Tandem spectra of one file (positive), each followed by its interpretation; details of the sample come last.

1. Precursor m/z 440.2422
55.0551 (1),
58.0661 (1),
60.0817 (13) [C3H10N+],
67.0552 (3),
69.0708 (1),
70.0661 (2),
71.0738 (5),
79.0552 (1),
81.0707 (6) [C6H9+],
86.0972 (45) [C5H12N+],
91.0547 (1),
95.0863 (6) [C7H11+],
98.9848 (3),
104.1077 (100) [C5H14NO+],
107.0498 (2),
125.0003 (22) [C2H6O4P+],
184.0739 (93) [C5H15NO4P+],
257.1752 (2),
396.1716 (2),
422.2310 (7) [C19H37NO7P+ (loss of H2O)],
440.2414 (52) [C19H39NO8P+ precursor]
Assignment: A weak lead: PC 11:0, C19H38NO8P, [M+H]+. Estimated probability 0.95. RT 146 s.

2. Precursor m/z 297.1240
91.0549 (19) [C7H7+],
103.0548 (3),
105.0705 (19) [C8H9+],
118.0419 (25) [C8H6O+•],
118.0656 (15) [C8H8N+],
120.0449 (44) [C7H6NO+],
133.0654 (1),
137.0713 (1),
150.0918 (100) [C9H12NO+],
151.0756 (4),
178.0865 (1),
191.0458 (4),
222.0918 (5) [C15H12NO+ (loss of C2H5NO2)],
265.0980 (6) [C16H13N2O2+ (loss of CH4O)],
269.1293 (4) [C16H17N2O2+ (loss of CO)],
297.1239 (68) [C17H17N2O3+ precursor]
Assignment: C17H17N2O3+; most likely C17H16N2O3 as [M+H]+. No structure assigned. Estimated probability 0.85. RT 147 s.

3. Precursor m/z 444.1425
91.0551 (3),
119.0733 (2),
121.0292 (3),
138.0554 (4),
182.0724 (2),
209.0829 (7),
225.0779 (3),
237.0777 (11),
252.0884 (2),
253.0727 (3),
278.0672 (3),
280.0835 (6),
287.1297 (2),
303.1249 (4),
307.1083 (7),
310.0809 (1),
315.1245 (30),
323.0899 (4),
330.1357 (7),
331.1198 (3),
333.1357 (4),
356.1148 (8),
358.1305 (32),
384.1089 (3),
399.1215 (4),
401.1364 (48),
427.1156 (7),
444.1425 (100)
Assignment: Likely metal adduct ion. Estimated probability 0.58. RT 148 s.

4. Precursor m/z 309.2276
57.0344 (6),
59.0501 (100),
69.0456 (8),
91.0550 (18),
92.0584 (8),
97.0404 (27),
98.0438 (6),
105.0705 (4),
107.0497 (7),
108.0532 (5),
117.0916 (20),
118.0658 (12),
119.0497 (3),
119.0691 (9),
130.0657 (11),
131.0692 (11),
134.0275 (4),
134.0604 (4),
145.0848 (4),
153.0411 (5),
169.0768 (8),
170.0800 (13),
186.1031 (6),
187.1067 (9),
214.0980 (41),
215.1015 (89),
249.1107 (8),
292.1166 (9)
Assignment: Best ion formula, uncertain: C15H33O6+. RT 148 s.

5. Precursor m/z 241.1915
55.0552 (9) [C4H7+],
56.0505 (7) [C3H6N+],
57.0708 (5) [C4H9+],
61.0406 (9),
67.0551 (13) [C5H7+],
69.0708 (8) [C5H9+],
79.0549 (11) [C6H7+],
81.0707 (47) [C6H9+],
83.0862 (11) [C6H11+],
93.0707 (7) [C7H9+],
95.0866 (12) [C7H11+],
98.0970 (25) [C6H12N+],
100.1129 (6) [C6H14N+],
107.0863 (9) [C8H11+],
109.1019 (7) [C8H13+],
116.1076 (100) [C6H14NO+],
121.1017 (5) [C9H13+],
127.0129 (15),
128.0158 (16),
129.0484 (27),
143.1184 (7) [C7H15N2O+ (loss of C6H10O)],
145.0432 (16),
198.0803 (8),
210.0578 (5),
213.1041 (6),
223.0905 (8),
224.1657 (7) [C13H22NO2+ (loss of NH3)],
241.1923 (69) [C13H25N2O2+ precursor]
Assignment: Tentatively 1-cyclohexyl-3-(4-hydroxycyclohexyl)urea, O=C(NC1CCCCC1)NC1CCC(O)CC1 (C13H24N2O2, [M+H]+). Estimated probability 0.62. RT 148 s.
Possible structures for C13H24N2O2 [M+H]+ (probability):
1-cyclohexyl-3-(4-hydroxycyclohexyl)urea, O=C(NC1CCCCC1)NC1CCC(O)CC1 (0.62)
other (0.38)

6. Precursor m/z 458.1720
69.0455 (4),
91.0549 (8) [C7H7+],
97.0403 (12) [C4H5N2O+],
107.0497 (6) [C7H7O+],
118.0657 (8) [C8H8N+],
119.0495 (2),
121.0289 (2),
130.0656 (8) [C9H8N+],
134.0605 (2),
142.0655 (1),
144.0811 (3),
145.0763 (3),
156.0448 (2),
169.0764 (9) [C11H9N2+],
186.1031 (7) [C11H12N3+],
187.0874 (1),
197.0715 (1),
214.0980 (65) [C12H12N3O+],
248.1075 (5) [C17H14NO+],
291.1132 (7),
306.1236 (1),
308.1398 (100) [C18H18N3O2+],
458.1706 (1) [C26H24N3O5+ precursor]
Assignment: Best ion formula, uncertain: C26H24N3O5+. Estimated probability 0.64. RT 149 s.

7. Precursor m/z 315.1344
106.0657 (4) [C7H8N+],
134.0605 (8) [C8H8NO+],
152.0708 (5) [C8H10NO2+],
163.0731 (8) [C5H11N2O4+],
172.0760 (3),
182.0969 (7) [C13H12N+],
183.0914 (3),
184.0998 (8),
186.0926 (3),
199.0869 (3),
199.1236 (22) [C13H15N2+],
200.1075 (3),
210.0921 (6) [C14H12NO+],
211.0867 (7),
212.0948 (16) [C13H12N2O+•],
225.1029 (4) [C14H13N2O+ (loss of C3H6O3)],
226.1095 (5) [C11H16NO4+ (loss of C6H3N)],
227.1185 (100) [C14H15N2O+ (loss of C3H4O3)],
240.0894 (6),
241.1342 (5) [C15H17N2O+ (loss of C2H2O3)],
251.1189 (3),
253.1339 (9) [C16H17N2O+ (loss of CH2O3)],
255.1133 (100) [C15H15N2O2+ (loss of C2H4O2)],
256.1210 (6),
269.1290 (41) [C16H17N2O2+ (loss of CH2O2)],
287.1395 (58) [C16H19N2O3+ (loss of CO)],
297.1239 (69) [C17H17N2O3+ (loss of H2O)],
315.1346 (52) [C17H19N2O4+ precursor]
Assignment: [M+H]+ of C17H18N2O4; a weak lead is C=CC1=C(C)C(=O)NC1=Cc1[nH]c(C=O)c(CCC(=O)O)c1C or something close to it. Estimated probability 0.52. RT 149 s.
Possible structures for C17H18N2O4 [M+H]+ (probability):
C=CC1=C(C)C(=O)NC1=Cc1[nH]c(C=O)c(CCC(=O)O)c1C (0.41)
C=CC1=C(C)C(=Cc2[nH]c(C=O)c(CCC(=O)O)c2C)NC1=O (0.23)
other (0.36)

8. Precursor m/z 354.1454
55.0552 (48) [C4H7+],
56.0585 (14),
67.0551 (12) [C5H7+],
71.0864 (14) [C5H11+],
83.0499 (38) [C5H7O+],
84.0533 (12),
91.0549 (26) [C7H7+],
92.0582 (10),
93.0706 (15) [C7H9+],
101.0604 (60) [C5H9O2+],
102.0637 (18),
105.0704 (12) [C8H9+],
107.0498 (46) [C7H7O+],
111.0447 (43) [C6H7O2+],
112.0481 (17),
118.0658 (14) [C8H8N+],
119.0862 (11) [C9H11+],
129.0552 (23) [C6H9O3+],
130.0586 (13),
147.0655 (11) [C6H11O4+],
171.0558 (32) [C10H7N2O+],
188.0824 (100) [C10H10N3O+],
190.1679 (13),
203.0822 (75) [C11H11N2O2+],
300.2050 (10),
318.2152 (32),
322.1197 (16) [C18H16N3O3+ (loss of CH4O)],
336.2237 (13)
Assignment: Best ion formula, uncertain: C19H20N3O4+. Estimated probability 0.53. RT 149 s.

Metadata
Sample origin: Mus musculus
Acquired on: Q Exactive Plus
Treatment: uninfected control
Method: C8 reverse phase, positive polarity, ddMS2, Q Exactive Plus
Material: lung tissue
Latitude and longitude as deposited: 35.19 N, 97.44 W
Extract: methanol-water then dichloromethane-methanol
Health: healthy
Data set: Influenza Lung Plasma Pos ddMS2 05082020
